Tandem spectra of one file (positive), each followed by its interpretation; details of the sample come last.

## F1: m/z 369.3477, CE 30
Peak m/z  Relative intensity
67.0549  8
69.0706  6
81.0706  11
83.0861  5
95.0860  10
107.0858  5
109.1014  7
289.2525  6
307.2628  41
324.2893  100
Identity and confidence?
Fragments with one fitting formula: 109.1014 C8H13+, 107.0858 C8H11+, 95.0860 C7H11+, 83.0861 C6H11+, 81.0706 C6H9+, 69.0706 C5H9+, 67.0549 C5H7+.

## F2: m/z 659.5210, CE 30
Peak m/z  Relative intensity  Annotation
55.0549  36  C4H7+
67.0549  69  C5H7+
79.0548  25  C6H7+
81.0705  27  C6H9+
83.0861  30  C6H11+
97.1016  41  C7H13+
109.1015  96  C8H13+
125.0962  42  C8H13O+
172.1331  61  C9H18NO2+
173.1172  100  C9H17O3+
Best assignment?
Ion formula probably C36H71N2O8+. This ion alone may not settle the call.

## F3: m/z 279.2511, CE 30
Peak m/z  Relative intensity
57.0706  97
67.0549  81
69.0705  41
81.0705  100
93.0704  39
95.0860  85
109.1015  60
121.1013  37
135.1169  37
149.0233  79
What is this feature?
Ion formula probably C18H32NO+. The selected precursor is its M+1 isotope peak.

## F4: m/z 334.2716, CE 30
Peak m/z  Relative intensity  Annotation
67.0549  1  C5H7+
81.0191  1
81.0705  1  C6H9+
95.0860  1  C7H11+
109.1015  1  C8H13+
246.1472  1
280.2632  1
334.2714  100  C19H37NNaO2+ (precursor)
Identity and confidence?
Ion formula C19H37NNaO2+; adduct and structure open. This ion alone may not settle the call.

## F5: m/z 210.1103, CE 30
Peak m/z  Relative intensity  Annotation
81.0340  7  C5H5O+
81.0703  4  C6H9+
91.0546  5  C7H7+
95.0861  5  C7H11+
119.0856  4  C9H11+ loss of H6NNaO3
133.1012  4
147.1168  5
164.1048  4  C8H15NNaO+ loss of CH2O2
193.1226  6
210.1101  100  C9H17NNaO3+ (precursor)
What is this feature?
Ion C9H17NNaO3+, likely [M+Na]+ of C9H17NO3; structure open. This ion alone may not settle the call.

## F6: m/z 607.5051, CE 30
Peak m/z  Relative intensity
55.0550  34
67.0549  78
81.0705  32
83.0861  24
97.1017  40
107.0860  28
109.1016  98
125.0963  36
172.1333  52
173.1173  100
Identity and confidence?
Tentative formulas, best first: C36H67N2O5+ 0.74. If C36H67N2O5+: assigned ions: 173.1173 C9H17O3+, 172.1333 C9H18NO2+, 125.0963 C8H13O+, 109.1016 C8H13+, 107.0860 C8H11+, 97.1017 C7H13+, 83.0861 C6H11+, 81.0705 C6H9+, 67.0549 C5H7+, 55.0550 C4H7+.

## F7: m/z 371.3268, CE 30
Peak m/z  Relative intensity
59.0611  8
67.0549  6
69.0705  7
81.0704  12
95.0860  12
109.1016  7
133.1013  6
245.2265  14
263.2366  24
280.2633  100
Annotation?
Neutral losses: C3H9NO2 to 280.2633. Fragments with one fitting formula: 133.1013 C10H13+, 109.1016 C8H13+, 95.0860 C7H11+, 81.0704 C6H9+, 69.0705 C5H9+, 67.0549 C5H7+, 59.0611 C2H7N2+.

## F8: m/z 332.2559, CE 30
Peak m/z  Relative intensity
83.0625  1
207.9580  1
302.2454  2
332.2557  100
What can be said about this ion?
Ion formula probably C19H35NNaO2+.

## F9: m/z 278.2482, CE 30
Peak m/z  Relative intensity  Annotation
67.0549  61  C5H7+
81.0705  90  C6H9+
95.0860  85  C7H11+
107.0859  26  C8H11+
109.1015  57  C8H13+
121.1013  29  C9H13+
123.1171  41  C9H15+
243.2107  53  C18H27+ loss of H2O + NH3
261.2213  100  C18H29O+ loss of NH3
278.2477  96  C18H32NO+ (precursor)
Annotation?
Likely the lipid FA 18:3 amide (C18H31NO, [M+H]+).

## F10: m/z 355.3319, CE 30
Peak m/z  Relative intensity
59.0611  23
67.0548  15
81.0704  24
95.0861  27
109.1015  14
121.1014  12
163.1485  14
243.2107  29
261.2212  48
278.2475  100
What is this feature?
Ion formula probably C21H43N2O2+. The call may need more than this one scan.

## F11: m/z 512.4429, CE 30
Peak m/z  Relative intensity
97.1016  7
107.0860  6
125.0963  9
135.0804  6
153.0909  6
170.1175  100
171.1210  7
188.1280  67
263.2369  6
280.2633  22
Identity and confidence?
Fragments with one fitting formula: 135.0804 C9H11O+, 125.0963 C8H13O+, 107.0860 C8H11+, 97.1016 C7H13+.

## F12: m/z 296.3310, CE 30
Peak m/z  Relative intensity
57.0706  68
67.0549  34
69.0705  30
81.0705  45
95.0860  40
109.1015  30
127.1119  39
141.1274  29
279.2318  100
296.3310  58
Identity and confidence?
Fragments with one fitting formula: 95.0860 C7H11+, 81.0705 C6H9+, 69.0705 C5H9+, 67.0549 C5H7+, 57.0706 C4H9+.

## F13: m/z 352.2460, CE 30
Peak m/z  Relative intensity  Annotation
81.0191  100  CH5O4+
94.0268  19  C3H5NNaO+
108.0424  5  C4H7NNaO+
122.0579  5  C5H9NNaO+
150.0891  16  C7H13NNaO+
165.1125  31  C7H17O4+
180.0995  14  C8H15NNaO2+
194.1152  79  C9H17NNaO2+
210.1101  18  C9H17NNaO3+
350.2307  5
What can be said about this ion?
Ion C18H35NNaO4+, likely [M+Na]+ of C18H35NO4; structure open.
Ranked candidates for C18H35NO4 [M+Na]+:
CCCCCCCCC1OOC(CCCCCCCC(N)=O)O1 (in silico), p=0.19
something else, p=0.81

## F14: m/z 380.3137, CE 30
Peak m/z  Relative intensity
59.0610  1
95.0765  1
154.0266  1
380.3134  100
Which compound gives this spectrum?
Ion formula C21H43NNaO3+; adduct and structure open. This ion alone may not settle the call.

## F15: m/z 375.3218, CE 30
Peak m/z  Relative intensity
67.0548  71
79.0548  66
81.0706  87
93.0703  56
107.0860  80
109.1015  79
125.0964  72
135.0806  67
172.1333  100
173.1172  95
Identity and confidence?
Fragments with one fitting formula: 135.0806 C9H11O+, 125.0964 C8H13O+, 109.1015 C8H13+, 107.0860 C8H11+, 93.0703 C7H9+, 81.0706 C6H9+, 79.0548 C6H7+, 67.0548 C5H7+.

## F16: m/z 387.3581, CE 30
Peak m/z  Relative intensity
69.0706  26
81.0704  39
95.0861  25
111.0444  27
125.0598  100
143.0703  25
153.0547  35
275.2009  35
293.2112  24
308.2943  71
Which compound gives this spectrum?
Fragments with one fitting formula: 153.0547 C8H9O3+, 143.0703 C7H11O3+, 125.0598 C7H9O2+, 111.0444 C6H7O2+, 95.0861 C7H11+, 81.0704 C6H9+, 69.0706 C5H9+.

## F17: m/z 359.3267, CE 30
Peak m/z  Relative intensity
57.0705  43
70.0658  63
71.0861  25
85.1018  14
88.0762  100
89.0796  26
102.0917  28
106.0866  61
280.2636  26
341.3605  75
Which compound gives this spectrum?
Fragments with one fitting formula: 106.0866 C4H12NO2+, 102.0917 C5H12NO+, 88.0762 C4H10NO+, 85.1018 C6H13+, 71.0861 C5H11+, 70.0658 C4H8N+, 57.0705 C4H9+. Possible markers: 70.0658 (proline immonium).

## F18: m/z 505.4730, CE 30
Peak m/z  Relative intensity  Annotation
67.0549  13  C5H7+
81.0705  24  C6H9+
95.0860  23  C7H11+
109.1016  18  C8H13+
123.1169  11  C9H15+
163.1481  11  C12H19+
228.2322  100  C14H30NO+
243.2104  13
261.2210  32
278.2476  18
Annotation?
Ion formula probably C32H61N2O2+.
Ranked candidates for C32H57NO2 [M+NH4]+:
CCC=CCC=CCC=CCCCCCCCC(=O)NC(=O)CCCCCCCCCCCCC (in silico), p=0.20
something else, p=0.80

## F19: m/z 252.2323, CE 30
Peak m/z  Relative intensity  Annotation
67.0549  50  C5H7+
69.0705  65  C5H9+
81.0705  87  C6H9+
83.0862  50  C6H11+
95.0861  99  C7H11+
109.1015  56  C8H13+
133.1012  37  C10H13+
217.1952  97  C16H25+ loss of H2O + NH3
235.2056  95  C16H27O+ loss of NH3
252.2321  100  C16H30NO+ (precursor)
What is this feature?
A weak lead: FA 16:2 amide, C16H29NO, [M+H]+.

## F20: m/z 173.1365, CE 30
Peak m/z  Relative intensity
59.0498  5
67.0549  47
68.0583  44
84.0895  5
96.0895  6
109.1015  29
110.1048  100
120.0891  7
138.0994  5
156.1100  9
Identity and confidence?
Ion formula C9H18NO2+; adduct and structure open. The selected precursor is its M+1 isotope peak.

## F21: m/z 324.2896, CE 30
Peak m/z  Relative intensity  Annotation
57.0706  17  C4H9+
67.0549  25  C5H7+
69.0705  16  C5H9+
81.0705  38  C6H9+
83.0861  12  C6H11+
95.0860  33  C7H11+
109.1015  21  C8H13+
123.1171  13  C9H15+
307.2628  100
324.2893  63  C20H38NO2+ (precursor)
Which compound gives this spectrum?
Ion formula C20H38NO2+; adduct and structure open.

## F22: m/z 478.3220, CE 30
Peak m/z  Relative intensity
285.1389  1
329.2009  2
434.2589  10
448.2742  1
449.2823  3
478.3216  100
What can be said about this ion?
Ion C33H40N3+, likely [M+H]+ of C33H39N3; structure open.

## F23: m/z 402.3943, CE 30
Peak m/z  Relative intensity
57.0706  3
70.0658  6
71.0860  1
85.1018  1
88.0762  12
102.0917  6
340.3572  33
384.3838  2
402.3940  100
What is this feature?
Ion formula C24H52NO3+; adduct and structure open.

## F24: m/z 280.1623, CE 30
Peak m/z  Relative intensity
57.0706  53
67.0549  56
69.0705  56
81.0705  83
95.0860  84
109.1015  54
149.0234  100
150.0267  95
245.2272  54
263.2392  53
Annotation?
Fragments with one fitting formula: 109.1015 C8H13+, 95.0860 C7H11+, 81.0705 C6H9+, 69.0705 C5H9+, 67.0549 C5H7+, 57.0706 C4H9+.

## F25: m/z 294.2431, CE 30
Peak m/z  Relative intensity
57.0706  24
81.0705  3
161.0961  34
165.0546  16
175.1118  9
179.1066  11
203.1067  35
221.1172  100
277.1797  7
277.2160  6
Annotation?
Ion formula C18H32NO2+; adduct and structure open. This ion alone may not settle the call. Some main peaks are unassigned, so the spectrum may be mixed.

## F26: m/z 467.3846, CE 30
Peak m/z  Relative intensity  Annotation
97.1019  6  C7H13+
107.0860  7  C8H11+
125.0962  6  C8H13O+
135.0807  8  C9H11O+
142.1228  5  C8H16NO+
153.0912  7  C9H13O2+
170.1176  100  C9H16NO2+
188.1281  38  C9H18NO3+
263.2369  6  C18H31O+
280.2636  12  C18H34NO+
What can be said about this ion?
Ion formula probably C27H51N2O4+.

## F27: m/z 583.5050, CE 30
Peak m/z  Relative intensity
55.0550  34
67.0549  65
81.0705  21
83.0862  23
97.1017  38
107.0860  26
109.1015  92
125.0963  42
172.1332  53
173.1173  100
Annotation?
Tentative formulas, best first: C34H67N2O5+ 0.70. If C34H67N2O5+: assigned ions: 173.1173 C9H17O3+, 172.1332 C9H18NO2+, 125.0963 C8H13O+, 109.1015 C8H13+, 107.0860 C8H11+, 97.1017 C7H13+, 83.0862 C6H11+, 81.0705 C6H9+, 67.0549 C5H7+, 55.0550 C4H7+.

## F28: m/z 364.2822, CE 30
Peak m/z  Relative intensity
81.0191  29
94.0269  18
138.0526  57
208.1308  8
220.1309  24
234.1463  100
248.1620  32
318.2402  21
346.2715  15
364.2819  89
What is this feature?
Neutral losses: H2O to 346.2715, C2H6O to 318.2402.

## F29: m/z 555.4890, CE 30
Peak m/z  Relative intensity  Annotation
67.0549  56  C5H7+
81.0705  100  C6H9+
93.0704  40  C7H9+
95.0860  99  C7H11+
109.1016  54  C8H13+
121.1013  47  C9H13+
123.1172  30  C9H15+
243.2111  40  C18H27+
261.2214  99  C18H29O+
278.2477  71
What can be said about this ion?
Ion formula probably C36H63N2O2+.

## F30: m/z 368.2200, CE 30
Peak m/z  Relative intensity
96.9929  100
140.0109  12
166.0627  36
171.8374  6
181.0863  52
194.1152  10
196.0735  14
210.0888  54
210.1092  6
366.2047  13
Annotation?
Tentative formulas, best first: C16H35NO6P+ 0.18.

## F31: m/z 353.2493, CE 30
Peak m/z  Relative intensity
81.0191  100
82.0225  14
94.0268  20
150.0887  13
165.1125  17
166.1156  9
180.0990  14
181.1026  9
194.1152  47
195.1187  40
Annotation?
Ion C18H35NNaO4+, likely [M+Na]+ of C18H35NO4; structure open. The selected precursor is its M+1 isotope peak.

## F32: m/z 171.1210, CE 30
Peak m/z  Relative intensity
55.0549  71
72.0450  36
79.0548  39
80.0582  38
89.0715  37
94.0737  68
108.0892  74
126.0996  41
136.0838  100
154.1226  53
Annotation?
Ion formula C9H16NO2+; adduct and structure open. The selected precursor is its M+1 isotope peak.

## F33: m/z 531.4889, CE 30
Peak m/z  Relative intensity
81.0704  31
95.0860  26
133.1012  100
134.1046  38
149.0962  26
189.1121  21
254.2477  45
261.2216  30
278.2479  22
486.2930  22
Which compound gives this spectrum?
Fragments with one fitting formula: 149.0962 C10H13O+, 133.1012 C10H13+, 95.0860 C7H11+, 81.0704 C6H9+.

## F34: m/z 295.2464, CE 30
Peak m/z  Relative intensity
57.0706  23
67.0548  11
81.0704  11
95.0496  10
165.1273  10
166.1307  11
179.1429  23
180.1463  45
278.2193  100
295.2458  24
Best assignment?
Fragments with one fitting formula: 95.0496 C6H7O+, 81.0704 C6H9+, 67.0548 C5H7+, 57.0706 C4H9+.
